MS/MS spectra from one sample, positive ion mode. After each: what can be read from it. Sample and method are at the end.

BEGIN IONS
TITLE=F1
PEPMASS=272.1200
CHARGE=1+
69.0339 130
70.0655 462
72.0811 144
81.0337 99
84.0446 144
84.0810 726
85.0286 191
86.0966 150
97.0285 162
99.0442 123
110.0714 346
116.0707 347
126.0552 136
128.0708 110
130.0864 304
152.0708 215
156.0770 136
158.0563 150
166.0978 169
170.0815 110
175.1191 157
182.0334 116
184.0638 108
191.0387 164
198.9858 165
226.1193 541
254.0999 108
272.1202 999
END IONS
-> Tentative composition C9H19N3NaO5+. This ion alone may not settle the call. (p = 0.74). tR 0.3 min.
Peak assignments: 69.0339 C4H5O+; 70.0655 C4H8N+; 72.0811 C4H10N+; 81.0337 C5H5O+; 84.0446 C4H6NO+; 84.0810 C5H10N+; 85.0286 C4H5O2+; 86.0966 C5H12N+; 97.0285 C5H5O2+; 99.0442 C5H7O2+; 110.0714 C5H8N3+; 116.0707 C5H10NO2+; 126.0552 C6H8NO2+; 128.0708 C6H10NO2+; 130.0864 C6H12NO2+; 152.0708 C8H10NO2+; 156.0770 C6H10N3O2+; 158.0563 C5H8N3O3+; 166.0978 C8H12N3O+; 170.0815 C8H12NO3+; 272.1202 precursor

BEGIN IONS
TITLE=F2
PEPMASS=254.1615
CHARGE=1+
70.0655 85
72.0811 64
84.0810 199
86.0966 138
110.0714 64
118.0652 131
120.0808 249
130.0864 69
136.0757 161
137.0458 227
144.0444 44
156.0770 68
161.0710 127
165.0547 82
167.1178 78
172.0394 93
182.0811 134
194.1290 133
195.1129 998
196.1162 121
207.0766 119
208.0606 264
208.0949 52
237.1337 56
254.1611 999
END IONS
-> Likely formula C11H19N5O2 ([M+H]+, ion C11H20N5O2+). Likely class: Carboxylic acids and derivatives. (p = 0.87). tR 0.4 min.
Candidates for C11H19N5O2 [M+H]+, with the chance of each: Verpacamide A, NC(N)=NCCCC1NC(=O)C2CCCN2C1=O: 0.42; other: 0.58
Peak assignments: 70.0655 C4H8N+; 72.0811 C4H10N+; 84.0810 C5H10N+; 86.0966 C5H12N+; 110.0714 C5H8N3+; 118.0652 C8H8N+; 120.0808 C8H10N+; 130.0864 C6H12NO2+; 136.0757 C8H10NO+; 137.0458 C5H5N4O+; 156.0770 C6H10N3O2+ loss of C5H10N2; 161.0710 C9H9N2O+ loss of C2H11N3O; 167.1178 C9H15N2O+ loss of C2H5N3O; 182.0811 C7H10N4O2+•; 194.1290 C10H16N3O+ loss of CH4N2O; 195.1129 C10H15N2O2+ loss of CH5N3; 237.1337 C11H17N4O2+ loss of NH3; 254.1611 precursor

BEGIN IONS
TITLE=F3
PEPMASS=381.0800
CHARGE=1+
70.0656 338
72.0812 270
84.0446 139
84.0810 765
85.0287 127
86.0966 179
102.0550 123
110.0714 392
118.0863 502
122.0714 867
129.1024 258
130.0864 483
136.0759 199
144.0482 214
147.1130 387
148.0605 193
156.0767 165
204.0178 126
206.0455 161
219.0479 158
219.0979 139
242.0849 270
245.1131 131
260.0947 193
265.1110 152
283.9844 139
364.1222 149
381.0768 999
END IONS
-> Small ions: 118.0863 C5H12NO2+, 102.0550 C4H8NO2+, 86.0966 C5H12N+, 85.0287 C4H5O2+, 84.0810 C5H10N+, 84.0446 C4H6NO+, 72.0812 C4H10N+, 70.0656 C4H8N+. tR 0.3 min.

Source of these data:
Source: Mus musculus
MS platform: Q Exactive
Preparation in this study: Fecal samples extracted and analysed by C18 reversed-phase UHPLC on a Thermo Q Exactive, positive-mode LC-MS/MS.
Study design: Fecal metabolomics of mice subjected to sleep disruption compared with undisturbed controls. Mice on regular chow or high-fat diet were sampled before sleep disruption and 2 and 4 days after it began.
Strain: C57BL/6N
Treatment: sleep disruption
Material: feces
Medium: regular chow diet
Latitude and longitude as deposited: 42.06 N, 87.67 W
Method: C18 RP UHPLC, Q Exactive, positive mode
Time: day 2 of sleep disruption
Data set: ONR MouseStudy
